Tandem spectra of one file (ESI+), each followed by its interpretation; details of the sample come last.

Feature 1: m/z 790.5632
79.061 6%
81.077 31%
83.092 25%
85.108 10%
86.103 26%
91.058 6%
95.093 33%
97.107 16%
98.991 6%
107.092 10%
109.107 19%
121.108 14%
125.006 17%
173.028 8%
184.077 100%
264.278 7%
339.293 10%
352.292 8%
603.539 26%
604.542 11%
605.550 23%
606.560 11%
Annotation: Probably PC 34:2;O2, C42H80NO10P, as [M+H]+. tR 4.1 min.

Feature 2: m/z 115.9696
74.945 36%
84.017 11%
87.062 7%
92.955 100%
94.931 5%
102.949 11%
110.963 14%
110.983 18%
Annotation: Likely inorganic or metal-containing ion. tR 3.6 min.

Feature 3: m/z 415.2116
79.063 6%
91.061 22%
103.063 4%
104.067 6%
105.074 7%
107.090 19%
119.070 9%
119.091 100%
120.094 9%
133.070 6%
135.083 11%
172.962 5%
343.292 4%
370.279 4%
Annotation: Ion formula probably C22H32NaO6+. tR 2.8 min.

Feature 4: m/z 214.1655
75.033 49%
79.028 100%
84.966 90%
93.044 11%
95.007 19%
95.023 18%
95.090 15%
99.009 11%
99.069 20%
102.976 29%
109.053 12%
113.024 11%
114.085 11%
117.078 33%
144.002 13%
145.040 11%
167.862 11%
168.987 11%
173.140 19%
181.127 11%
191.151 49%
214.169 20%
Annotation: No formula scored well. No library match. tR 2.7 min.

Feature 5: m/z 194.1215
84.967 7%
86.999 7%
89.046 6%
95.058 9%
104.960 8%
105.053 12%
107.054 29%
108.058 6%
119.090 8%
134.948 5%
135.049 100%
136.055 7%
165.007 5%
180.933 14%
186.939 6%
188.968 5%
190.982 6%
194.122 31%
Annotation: Mass differences fit C3H9N to 135.049. Formula candidates: C8H20NO2S+ (score 0.13, explains 36%). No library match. tR 2.2 min.

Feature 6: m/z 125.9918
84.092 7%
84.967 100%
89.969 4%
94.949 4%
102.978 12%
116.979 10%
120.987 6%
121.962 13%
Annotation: Likely inorganic or metal-containing ion. tR 3.3 min.

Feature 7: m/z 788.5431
81.077 34%
82.079 11%
83.092 21%
85.108 10%
86.102 10%
88.047 8%
91.061 11%
93.075 7%
95.092 27%
97.106 11%
98.989 15%
107.090 7%
109.107 23%
125.005 15%
155.014 9%
184.078 100% = C12H10NO+
337.271 7%
350.273 12% = C21H36NO3+
603.534 26%
604.540 29% = C35H75NO4P+
605.553 34% = C39H73O4+
606.551 17% = C38H72NO4+
Annotation: Likely formula C42H78NO10P ([M+H]+, ion C42H79NO10P+). Class: Glycerophospholipids. tR 4.2 min.

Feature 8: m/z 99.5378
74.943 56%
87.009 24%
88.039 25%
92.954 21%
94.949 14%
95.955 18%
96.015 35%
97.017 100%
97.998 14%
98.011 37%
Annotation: No formula scored well. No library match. tR 2.7 min.

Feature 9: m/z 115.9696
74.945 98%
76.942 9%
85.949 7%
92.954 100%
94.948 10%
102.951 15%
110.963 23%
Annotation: Likely inorganic or metal-containing ion. tR 4.2 min.

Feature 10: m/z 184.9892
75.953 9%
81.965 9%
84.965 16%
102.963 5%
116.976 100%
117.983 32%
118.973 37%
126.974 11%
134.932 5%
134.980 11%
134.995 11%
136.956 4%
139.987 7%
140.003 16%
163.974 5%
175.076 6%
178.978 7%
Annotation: Likely inorganic or metal-containing ion. tR 3.8 min.

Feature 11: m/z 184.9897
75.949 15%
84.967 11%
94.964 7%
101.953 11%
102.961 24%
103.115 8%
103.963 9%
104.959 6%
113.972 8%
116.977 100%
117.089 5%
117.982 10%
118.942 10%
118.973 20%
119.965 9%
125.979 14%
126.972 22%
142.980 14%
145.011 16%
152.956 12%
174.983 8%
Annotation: Likely inorganic or metal-containing ion. A better scan would help confirm this. tR 3.8 min.

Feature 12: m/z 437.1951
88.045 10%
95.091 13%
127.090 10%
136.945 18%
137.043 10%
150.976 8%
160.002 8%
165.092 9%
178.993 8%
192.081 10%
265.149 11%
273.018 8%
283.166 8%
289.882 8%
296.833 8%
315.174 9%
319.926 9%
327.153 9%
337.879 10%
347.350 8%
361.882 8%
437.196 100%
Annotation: Ion formula probably C24H30NaO6+. Another ion of the same compound would help confirm this. tR 2.9 min.

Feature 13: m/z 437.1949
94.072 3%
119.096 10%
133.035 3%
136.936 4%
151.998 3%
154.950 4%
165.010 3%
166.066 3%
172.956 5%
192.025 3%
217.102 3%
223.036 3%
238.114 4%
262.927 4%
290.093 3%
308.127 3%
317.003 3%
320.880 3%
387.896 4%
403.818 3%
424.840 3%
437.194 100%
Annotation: Ion formula probably C24H30NaO6+. Another ion of the same compound would help confirm this. tR 2.8 min.

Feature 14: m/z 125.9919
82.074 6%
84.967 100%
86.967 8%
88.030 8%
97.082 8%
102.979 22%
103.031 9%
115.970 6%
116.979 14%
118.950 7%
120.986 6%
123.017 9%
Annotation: Likely inorganic or metal-containing ion. tR 2.8 min.

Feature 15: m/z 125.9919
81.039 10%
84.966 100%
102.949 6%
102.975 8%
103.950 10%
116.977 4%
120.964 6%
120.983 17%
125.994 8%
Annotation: Likely inorganic or metal-containing ion. tR 3.3 min.

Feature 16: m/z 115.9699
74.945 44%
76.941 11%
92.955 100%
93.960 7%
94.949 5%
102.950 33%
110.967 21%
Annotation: Likely inorganic or metal-containing ion. tR 3.6 min.

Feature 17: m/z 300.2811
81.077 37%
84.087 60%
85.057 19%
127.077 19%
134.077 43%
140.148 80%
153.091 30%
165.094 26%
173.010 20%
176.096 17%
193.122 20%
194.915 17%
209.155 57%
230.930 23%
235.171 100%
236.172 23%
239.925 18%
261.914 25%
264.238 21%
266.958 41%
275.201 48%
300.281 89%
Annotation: No formula scored well. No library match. tR 2.3 min.

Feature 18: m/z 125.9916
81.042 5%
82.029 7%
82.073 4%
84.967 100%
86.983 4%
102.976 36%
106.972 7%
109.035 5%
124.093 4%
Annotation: Likely inorganic or metal-containing ion. tR 2.3 min.

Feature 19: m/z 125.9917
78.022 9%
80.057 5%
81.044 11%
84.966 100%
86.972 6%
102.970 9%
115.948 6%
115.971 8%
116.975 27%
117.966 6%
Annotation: Likely inorganic or metal-containing ion. tR 2.8 min.

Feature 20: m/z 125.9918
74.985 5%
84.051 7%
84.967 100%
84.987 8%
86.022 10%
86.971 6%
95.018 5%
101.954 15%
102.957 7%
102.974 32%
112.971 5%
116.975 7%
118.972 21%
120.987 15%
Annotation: Likely inorganic or metal-containing ion. tR 3.8 min.

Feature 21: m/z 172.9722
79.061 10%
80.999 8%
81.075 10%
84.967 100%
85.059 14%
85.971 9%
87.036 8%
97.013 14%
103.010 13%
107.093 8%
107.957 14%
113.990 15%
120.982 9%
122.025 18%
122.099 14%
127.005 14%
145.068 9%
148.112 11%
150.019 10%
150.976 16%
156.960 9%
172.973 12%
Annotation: Likely inorganic or metal-containing ion. A better scan would help confirm this. tR 2.3 min.

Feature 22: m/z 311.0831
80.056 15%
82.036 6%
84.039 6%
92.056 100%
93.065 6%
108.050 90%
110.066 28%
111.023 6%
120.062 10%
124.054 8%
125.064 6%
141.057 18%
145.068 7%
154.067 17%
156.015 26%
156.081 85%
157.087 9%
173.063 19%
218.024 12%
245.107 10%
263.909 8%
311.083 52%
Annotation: Ion formula probably C12H15N4O4S+. A better scan would help confirm this. Much of the strong signal is not assigned to this ion. tR 2.5 min.

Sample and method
MS platform: impact
Study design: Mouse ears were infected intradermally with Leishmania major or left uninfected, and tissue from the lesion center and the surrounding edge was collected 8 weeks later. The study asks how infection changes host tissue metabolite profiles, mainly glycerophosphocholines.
Sample metadata: run type: blank; method: organic extract, LC-MS positive
Study: Leishmania major ear infection Apr 2017
Tags: cutaneous leishmaniasis, ear
